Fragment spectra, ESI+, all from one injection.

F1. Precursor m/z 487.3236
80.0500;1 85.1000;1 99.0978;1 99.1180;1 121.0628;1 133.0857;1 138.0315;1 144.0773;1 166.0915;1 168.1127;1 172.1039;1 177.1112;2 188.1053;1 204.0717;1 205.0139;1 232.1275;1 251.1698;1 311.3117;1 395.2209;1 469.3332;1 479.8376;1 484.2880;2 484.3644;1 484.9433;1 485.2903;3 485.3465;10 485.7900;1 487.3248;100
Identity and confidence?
Tentative composition C24H48NaO8+. Another ion of the same compound would help confirm this. RT = 369 s

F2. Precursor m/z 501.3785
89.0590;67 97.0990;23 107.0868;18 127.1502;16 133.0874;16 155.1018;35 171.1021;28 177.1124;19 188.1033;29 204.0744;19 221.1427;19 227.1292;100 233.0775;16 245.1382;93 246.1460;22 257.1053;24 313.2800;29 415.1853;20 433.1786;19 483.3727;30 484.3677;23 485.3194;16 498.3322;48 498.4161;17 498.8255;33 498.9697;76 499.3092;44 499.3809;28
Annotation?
Tentative composition C28H53O7+. RT = 370 s

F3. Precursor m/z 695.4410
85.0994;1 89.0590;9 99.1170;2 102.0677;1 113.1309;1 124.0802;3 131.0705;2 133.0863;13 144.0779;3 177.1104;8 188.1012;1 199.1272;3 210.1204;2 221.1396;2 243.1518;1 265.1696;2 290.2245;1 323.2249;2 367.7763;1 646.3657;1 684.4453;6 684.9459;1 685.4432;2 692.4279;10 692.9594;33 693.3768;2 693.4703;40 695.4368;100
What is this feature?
Low-mass fragments fit 133.0863 C6H13O3+, 89.0590 C4H9O2+. Possible markers: 133.0863 (polyethylene glycol unit), 89.0590 (polyethylene glycol unit). No confident formula. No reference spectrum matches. RT = 372 s

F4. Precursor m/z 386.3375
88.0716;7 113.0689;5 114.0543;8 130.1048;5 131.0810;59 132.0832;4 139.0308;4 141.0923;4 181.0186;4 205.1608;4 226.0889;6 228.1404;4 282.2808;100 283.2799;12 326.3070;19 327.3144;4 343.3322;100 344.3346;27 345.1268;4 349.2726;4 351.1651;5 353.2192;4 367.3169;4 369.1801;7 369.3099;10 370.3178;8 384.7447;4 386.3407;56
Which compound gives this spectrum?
Precursor loses HNCO to 343.3322. Low-mass fragments fit 131.0810 C5H11N2O2+, 114.0543 C5H8NO2+. No confident formula. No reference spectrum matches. RT = 372 s

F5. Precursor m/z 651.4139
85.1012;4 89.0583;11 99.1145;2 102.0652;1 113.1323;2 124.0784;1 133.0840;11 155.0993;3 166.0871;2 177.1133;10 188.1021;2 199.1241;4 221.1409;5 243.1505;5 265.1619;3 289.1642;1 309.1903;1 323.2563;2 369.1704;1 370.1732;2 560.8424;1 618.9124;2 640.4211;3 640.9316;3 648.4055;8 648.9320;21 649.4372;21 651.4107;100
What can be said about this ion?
Low-mass fragments fit 166.0871 C9H12NO2+, 113.1323 C8H17+, 85.1012 C6H13+. No confident formula. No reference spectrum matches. RT = 374 s

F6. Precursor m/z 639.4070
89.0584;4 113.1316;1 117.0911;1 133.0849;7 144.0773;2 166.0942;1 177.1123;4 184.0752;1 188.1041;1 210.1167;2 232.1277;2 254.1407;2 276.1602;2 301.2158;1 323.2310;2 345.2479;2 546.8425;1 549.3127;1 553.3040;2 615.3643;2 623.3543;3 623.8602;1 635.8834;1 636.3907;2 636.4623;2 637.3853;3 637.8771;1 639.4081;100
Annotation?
Tentative composition C33H60NaO10+. A better scan would help confirm this. RT = 374 s

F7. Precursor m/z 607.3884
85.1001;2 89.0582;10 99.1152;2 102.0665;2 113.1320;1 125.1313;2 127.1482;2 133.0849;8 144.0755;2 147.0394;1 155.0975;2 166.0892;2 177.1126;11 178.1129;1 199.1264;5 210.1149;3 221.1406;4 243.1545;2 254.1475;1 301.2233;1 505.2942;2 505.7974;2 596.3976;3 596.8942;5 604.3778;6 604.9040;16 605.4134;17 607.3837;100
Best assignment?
Low-mass fragments fit 127.1482 C9H19+, 113.1320 C8H17+. No confident formula. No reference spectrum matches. RT = 374 s

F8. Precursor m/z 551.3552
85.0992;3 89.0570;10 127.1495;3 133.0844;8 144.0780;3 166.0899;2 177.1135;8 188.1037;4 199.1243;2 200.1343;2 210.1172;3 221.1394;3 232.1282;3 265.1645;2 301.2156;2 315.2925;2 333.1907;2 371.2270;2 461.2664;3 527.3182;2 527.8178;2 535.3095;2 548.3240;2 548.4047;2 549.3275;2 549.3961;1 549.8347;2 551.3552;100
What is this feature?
Ion formula C29H52NaO8+; adduct and structure open. Another ion of the same compound would help confirm this. RT = 376 s

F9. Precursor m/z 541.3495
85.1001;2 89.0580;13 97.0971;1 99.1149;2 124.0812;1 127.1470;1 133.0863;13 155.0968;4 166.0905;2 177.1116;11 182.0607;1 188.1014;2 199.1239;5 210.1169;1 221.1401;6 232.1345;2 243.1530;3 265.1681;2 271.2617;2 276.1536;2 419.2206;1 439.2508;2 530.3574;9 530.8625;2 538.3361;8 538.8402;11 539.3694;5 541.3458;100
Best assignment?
Low-mass fragments fit 133.0863 C6H13O3+. Possible markers: 133.0863 (polyethylene glycol unit). No confident formula. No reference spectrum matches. RT = 377 s

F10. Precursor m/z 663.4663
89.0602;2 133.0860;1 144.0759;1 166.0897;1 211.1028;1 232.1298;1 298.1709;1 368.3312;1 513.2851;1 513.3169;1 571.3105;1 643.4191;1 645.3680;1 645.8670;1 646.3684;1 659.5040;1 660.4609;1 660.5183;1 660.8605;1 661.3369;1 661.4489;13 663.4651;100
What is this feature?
Ion formula C33H68NaO11+; adduct and structure open. Another ion of the same compound would help confirm this. RT = 379 s

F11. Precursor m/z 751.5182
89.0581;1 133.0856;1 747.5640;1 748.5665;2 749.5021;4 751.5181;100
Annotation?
Tentative composition C43H77O6P2+. A better scan would help confirm this. RT = 379 s

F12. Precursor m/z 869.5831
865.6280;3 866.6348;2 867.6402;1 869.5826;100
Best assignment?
Tentative composition C42H86NaO16+. Another ion of the same compound would help confirm this. RT = 380 s

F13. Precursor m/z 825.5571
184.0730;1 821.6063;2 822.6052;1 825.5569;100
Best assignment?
Tentative composition C40H82NaO15+. Another ion of the same compound would help confirm this. RT = 380 s

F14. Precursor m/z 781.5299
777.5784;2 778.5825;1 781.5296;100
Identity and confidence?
Tentative composition C38H78NaO14+. Another ion of the same compound would help confirm this. RT = 381 s

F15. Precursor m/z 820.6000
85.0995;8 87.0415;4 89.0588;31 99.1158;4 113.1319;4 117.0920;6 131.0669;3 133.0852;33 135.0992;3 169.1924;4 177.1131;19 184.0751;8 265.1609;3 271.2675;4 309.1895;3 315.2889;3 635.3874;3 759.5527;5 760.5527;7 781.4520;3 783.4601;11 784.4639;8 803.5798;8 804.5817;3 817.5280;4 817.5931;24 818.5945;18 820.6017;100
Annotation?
Tentative composition C40H86NO15+. A better scan would help confirm this. RT = 381 s

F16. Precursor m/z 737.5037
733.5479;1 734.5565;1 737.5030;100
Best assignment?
Tentative composition C36H74NaO13+. A better scan would help confirm this. RT = 382 s

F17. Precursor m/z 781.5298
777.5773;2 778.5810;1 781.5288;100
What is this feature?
Tentative composition C38H78NaO14+. Another ion of the same compound would help confirm this. RT = 382 s

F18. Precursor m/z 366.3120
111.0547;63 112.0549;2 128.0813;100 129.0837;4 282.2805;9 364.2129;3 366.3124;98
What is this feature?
C21H40N3O2+; most likely C21H39N3O2 as [M+H]+. No structure assigned. (p = 0.76). RT = 382 s.
Fragment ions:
- 366.3124 precursor
- 282.2805 C18H36NO+ loss of C3H4N2O
- 128.0813 C5H10N3O+
- 111.0547 C5H7N2O+

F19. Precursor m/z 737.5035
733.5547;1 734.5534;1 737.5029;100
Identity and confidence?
Tentative composition C36H74NaO13+. A better scan would help confirm this. RT = 383 s
